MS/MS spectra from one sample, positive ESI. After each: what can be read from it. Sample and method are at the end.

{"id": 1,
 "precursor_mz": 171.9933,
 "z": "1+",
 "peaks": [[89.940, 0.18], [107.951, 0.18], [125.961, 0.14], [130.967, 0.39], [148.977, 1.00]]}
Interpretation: Reads as inorganic or metal-containing ion. Confidence 0.80. Retention 0.1 min.

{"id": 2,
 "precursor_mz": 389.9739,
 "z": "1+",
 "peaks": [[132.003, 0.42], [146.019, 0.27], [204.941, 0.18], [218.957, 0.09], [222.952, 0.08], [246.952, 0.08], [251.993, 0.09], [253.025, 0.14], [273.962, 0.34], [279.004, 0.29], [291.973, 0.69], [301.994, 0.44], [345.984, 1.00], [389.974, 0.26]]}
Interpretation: Reads as inorganic or metal-containing ion. A better scan would help confirm this. Confidence 0.78. Retention 0.3 min.

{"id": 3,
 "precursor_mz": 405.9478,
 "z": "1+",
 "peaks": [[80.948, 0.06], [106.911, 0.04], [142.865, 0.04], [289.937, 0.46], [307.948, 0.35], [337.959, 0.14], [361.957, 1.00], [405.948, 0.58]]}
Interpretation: Reads as inorganic or metal-containing ion. Confidence 0.65. Retention 0.3 min.

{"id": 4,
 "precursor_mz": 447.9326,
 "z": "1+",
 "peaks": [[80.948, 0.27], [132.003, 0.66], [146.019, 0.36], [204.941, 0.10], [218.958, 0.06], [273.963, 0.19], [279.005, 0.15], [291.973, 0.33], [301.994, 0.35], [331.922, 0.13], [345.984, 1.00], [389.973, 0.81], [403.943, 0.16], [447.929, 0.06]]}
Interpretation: Reads as inorganic or metal-containing ion. Confidence 0.80. Retention 0.3 min.

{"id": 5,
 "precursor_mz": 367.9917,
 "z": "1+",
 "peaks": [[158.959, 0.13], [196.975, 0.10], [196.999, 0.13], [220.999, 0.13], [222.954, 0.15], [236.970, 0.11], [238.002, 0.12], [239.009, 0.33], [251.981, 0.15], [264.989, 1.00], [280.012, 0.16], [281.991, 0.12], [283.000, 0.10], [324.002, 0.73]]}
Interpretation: Reads as metal adduct ion. Confidence 0.78. Retention 0.4 min.

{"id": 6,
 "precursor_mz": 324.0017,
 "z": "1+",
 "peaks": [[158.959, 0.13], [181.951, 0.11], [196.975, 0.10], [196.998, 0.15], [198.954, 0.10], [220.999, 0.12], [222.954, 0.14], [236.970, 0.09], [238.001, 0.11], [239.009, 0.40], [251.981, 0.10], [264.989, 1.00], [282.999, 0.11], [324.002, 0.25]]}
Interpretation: Likely iron adduct ion: FeC6H12N4O8+. Confidence 0.61. Retention 0.4 min.

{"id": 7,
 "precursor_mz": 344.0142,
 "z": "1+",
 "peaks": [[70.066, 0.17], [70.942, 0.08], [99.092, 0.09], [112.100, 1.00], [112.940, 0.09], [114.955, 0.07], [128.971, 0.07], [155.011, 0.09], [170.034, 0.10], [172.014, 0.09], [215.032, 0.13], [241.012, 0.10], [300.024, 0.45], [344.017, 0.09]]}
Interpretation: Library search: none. No confident formula. Precursor loses CO2 to 300.024. Retention 0.5 min.

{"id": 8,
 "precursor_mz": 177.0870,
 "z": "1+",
 "peaks": [[56.050, 0.30, "C3H6N+"], [102.055, 1.00, "C4H8NO2+ (piece *CCNCC(=O)O)"], [131.082, 0.08, "C5H11N2O2+ (loss of CH2O2)"], [132.066, 0.05, "C5H10NO3+ (loss of CH3NO)"], [159.077, 0.04, "C6H11N2O3+ (loss of H2O)"], [160.061, 0.09, "C6H10NO4+ (loss of NH3)"], [177.087, 0.11, "C6H13N2O4+ precursor"]]}
Interpretation: Likely Ethylenediaminediacetic acid, O=C(O)CNCCNCC(=O)O (C6H12N2O4, [M+H]+). Likely class: Carboxylic acids and derivatives. Confidence 0.72. Retention 0.5 min.
Structure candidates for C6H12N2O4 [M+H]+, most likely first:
- Ethylenediaminediacetic acid, O=C(O)CNCCNCC(=O)O, p=0.72
- 2-[2-aminoethyl(carboxymethyl)amino]acetic acid, NCCN(CC(=O)O)CC(=O)O, p=0.11
- something else, p=0.17

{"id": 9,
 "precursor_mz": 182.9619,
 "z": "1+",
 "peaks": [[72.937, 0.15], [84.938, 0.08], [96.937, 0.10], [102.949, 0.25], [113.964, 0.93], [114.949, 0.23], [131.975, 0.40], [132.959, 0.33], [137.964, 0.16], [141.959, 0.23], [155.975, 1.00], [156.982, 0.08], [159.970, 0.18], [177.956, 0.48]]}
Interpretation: Reads as inorganic or metal-containing ion. Confidence 0.80. Retention 0.7 min.

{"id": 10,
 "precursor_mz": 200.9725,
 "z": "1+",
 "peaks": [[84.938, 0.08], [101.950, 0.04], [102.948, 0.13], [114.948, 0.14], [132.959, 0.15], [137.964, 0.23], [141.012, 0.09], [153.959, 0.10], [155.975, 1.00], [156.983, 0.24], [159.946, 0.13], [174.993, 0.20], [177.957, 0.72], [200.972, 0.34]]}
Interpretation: Reads as inorganic or metal-containing ion. Confidence 0.80. Retention 0.8 min.

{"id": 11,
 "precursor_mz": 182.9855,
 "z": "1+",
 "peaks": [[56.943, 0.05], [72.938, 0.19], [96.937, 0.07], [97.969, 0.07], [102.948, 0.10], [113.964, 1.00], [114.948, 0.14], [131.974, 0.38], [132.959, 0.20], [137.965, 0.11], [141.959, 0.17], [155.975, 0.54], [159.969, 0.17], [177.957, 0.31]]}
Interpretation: Reads as inorganic or metal-containing ion. Confidence 0.80. Retention 1.2 min.

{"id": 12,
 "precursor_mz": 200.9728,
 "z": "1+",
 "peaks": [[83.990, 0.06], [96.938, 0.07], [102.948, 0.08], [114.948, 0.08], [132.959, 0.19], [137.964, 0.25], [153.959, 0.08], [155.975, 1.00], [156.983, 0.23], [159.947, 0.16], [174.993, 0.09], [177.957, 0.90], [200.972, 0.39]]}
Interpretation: Reads as inorganic or metal-containing ion. Confidence 0.80. Retention 1.6 min.

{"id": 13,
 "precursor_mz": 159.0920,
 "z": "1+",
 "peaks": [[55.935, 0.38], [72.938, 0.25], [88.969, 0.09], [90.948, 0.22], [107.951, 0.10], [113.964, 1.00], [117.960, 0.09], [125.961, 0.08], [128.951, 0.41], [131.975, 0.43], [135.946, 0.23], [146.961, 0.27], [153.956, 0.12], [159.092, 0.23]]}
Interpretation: Ion formula probably C10H11N2+. Some main peaks are unassigned, so the spectrum may be mixed. Retention 1.7 min.

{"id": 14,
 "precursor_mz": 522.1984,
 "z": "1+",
 "peaks": [[54.898, 0.04], [85.028, 0.07, "C4H5O2+"], [131.086, 0.61, "C10H11+"], [140.047, 0.12, "C7H8O3+•"], [150.919, 0.05], [155.070, 0.07, "C8H11O3+"], [181.050, 1.00, "C9H9O4+"], [199.060, 0.44, "C9H11O5+"], [329.139, 0.13, "C19H21O5+"], [502.608, 0.05]]}
Interpretation: Ion formula probably C25H32NO11+. Confidence 0.66. Retention 2.0 min.

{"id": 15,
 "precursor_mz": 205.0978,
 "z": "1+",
 "peaks": [[56.050, 1.00, "C3H6N+"], [113.964, 0.14], [131.975, 0.06], [146.060, 0.07, "C9H8NO+ (loss of C2H5NO)"], [205.098, 0.51, "C11H13N2O2+ precursor"]]}
Interpretation: Tentatively 4-hydroxyantipyrine, Cc1c(O)c(=O)n(-c2ccccc2)n1C (C11H12N2O2, [M+H]+). Likely class: Azoles. Confidence 0.62. Retention 2.0 min.
Structure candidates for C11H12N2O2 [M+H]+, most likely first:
- 4-hydroxyantipyrine, Cc1c(O)c(=O)n(-c2ccccc2)n1C, p=0.62
- something else, p=0.38

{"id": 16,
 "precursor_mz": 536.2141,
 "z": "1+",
 "peaks": [[85.028, 0.06, "C4H5O2+"], [131.086, 0.63, "C10H11+"], [155.070, 0.07, "C8H11O3+"], [181.050, 1.00, "C9H9O4+"], [199.061, 0.32, "C9H11O5+"], [277.822, 0.08], [329.139, 0.14, "C19H21O5+"], [396.190, 0.07], [488.913, 0.07]]}
Interpretation: Ion formula probably C26H34NO11+. Confidence 0.67. Retention 2.0 min.

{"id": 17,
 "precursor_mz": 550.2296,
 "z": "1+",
 "peaks": [[85.029, 0.11, "C4H5O2+"], [87.099, 0.04], [131.086, 0.61, "C10H11+"], [141.018, 0.05, "C6H5O4+"], [155.071, 0.11, "C8H11O3+"], [181.050, 1.00, "C9H9O4+"], [199.060, 0.40, "C9H11O5+"], [240.086, 0.04, "C11H14NO5+"], [257.980, 0.04], [310.343, 0.04], [329.138, 0.13, "C19H21O5+"], [379.294, 0.04], [421.323, 0.04], [509.702, 0.04]]}
Interpretation: Ion formula probably C27H36NO11+. Confidence 0.77. Retention 2.0 min.

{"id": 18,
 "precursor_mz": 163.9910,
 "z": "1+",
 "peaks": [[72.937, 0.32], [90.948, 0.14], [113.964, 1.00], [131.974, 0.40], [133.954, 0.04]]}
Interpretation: Reads as inorganic or metal-containing ion. Confidence 0.80. Retention 2.5 min.

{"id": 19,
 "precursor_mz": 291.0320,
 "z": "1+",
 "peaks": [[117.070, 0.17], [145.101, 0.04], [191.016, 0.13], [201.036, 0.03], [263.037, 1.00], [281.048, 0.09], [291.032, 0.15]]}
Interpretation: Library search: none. Ranked ion formulas (unconfirmed): C14H11O5S+, score 0.38. Precursor loses CO to 263.037. Retention 2.5 min.

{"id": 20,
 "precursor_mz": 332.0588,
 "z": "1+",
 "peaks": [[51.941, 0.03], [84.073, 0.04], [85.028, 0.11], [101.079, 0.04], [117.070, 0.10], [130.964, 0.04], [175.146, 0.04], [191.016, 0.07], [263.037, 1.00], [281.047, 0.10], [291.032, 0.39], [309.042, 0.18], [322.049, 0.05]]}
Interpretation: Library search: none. Ranked ion formulas (unconfirmed): C16H14NO5S+, score 0.83. If right, neutral C16H13NO5S, [M+H]+. If C16H14NO5S+: fragments: 291.032 C14H11O5S+, 263.037 C13H11O4S+, 191.016 C10H7O2S+, 117.070 C9H9+, 85.028 C4H5O2+. Retention 2.5 min.

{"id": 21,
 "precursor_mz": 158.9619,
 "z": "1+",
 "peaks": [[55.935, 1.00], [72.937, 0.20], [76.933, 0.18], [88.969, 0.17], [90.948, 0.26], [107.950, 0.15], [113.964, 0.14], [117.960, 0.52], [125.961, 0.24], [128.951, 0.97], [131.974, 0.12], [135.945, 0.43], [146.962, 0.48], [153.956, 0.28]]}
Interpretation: Reads as inorganic or metal-containing ion. Confidence 0.80. Retention 2.6 min.

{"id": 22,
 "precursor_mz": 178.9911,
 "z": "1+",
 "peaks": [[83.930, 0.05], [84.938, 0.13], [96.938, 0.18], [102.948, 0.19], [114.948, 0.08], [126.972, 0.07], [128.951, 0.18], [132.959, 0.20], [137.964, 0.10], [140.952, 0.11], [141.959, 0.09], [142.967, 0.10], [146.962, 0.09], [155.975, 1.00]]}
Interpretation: Reads as inorganic or metal-containing ion. Confidence 0.80. Retention 2.7 min.

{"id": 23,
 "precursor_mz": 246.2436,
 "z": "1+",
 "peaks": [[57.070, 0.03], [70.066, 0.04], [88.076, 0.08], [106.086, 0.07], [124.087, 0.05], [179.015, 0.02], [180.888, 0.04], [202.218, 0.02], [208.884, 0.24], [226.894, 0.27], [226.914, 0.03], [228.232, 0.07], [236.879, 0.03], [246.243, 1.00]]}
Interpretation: Ion formula C14H32NO2+; adduct and structure open. Retention 2.8 min.

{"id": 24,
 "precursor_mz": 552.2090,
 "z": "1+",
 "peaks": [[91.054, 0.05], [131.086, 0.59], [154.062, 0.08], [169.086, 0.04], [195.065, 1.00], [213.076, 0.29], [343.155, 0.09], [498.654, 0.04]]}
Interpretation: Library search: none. Ranked ion formulas (unconfirmed): C26H34NO12+, score 0.80. If right, neutral C26H30O12, [M+NH4]+. If C26H34NO12+: fragment formulas: 343.155 C20H23O5+, 213.076 C10H13O5+, 195.065 C10H11O4+, 169.086 C9H13O3+, 131.086 C10H11+, 91.054 C7H7+. Retention 3.0 min.

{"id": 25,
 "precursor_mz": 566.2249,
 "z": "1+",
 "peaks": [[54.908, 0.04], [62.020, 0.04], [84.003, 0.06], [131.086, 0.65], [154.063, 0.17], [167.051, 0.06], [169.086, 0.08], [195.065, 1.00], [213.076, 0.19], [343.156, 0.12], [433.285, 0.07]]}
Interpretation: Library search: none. Ranked ion formulas (unconfirmed): C28H40NO7S2+, score 0.49. Retention 3.4 min.

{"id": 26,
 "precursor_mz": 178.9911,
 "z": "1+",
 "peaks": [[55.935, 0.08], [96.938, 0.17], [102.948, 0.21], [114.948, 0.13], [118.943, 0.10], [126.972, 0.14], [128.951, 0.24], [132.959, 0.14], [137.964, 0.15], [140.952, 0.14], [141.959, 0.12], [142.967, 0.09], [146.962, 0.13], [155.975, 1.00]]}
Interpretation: Reads as inorganic or metal-containing ion. Confidence 0.80. Retention 3.6 min.

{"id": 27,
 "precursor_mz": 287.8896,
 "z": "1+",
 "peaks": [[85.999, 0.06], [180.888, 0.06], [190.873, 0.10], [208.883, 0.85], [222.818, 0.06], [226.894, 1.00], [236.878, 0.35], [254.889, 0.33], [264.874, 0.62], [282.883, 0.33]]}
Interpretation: Reads as inorganic or metal-containing ion. Confidence 0.80. Retention 3.6 min.

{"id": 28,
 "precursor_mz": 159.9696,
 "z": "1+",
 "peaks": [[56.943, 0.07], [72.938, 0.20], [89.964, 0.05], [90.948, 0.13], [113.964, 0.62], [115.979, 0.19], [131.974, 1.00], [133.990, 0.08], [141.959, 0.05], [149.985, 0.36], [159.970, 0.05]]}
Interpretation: Reads as inorganic or metal-containing ion. Confidence 0.80. Retention 3.7 min.

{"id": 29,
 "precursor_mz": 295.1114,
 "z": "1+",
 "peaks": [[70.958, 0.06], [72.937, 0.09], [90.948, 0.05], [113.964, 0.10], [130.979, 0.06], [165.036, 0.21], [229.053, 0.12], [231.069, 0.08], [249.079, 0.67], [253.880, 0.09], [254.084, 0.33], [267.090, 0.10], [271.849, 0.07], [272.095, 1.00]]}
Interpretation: Likely iron adduct ion: FeC13H23N2O2+. Confidence 0.70. Retention 4.2 min.

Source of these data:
Organism or sample type: Homo sapiens
Acquired on: Q Exactive
Study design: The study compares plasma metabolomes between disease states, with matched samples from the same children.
Material: blood plasma
Clinical group: Kawasaki disease, acute illness
Extract: methanol-water 4:1
Method: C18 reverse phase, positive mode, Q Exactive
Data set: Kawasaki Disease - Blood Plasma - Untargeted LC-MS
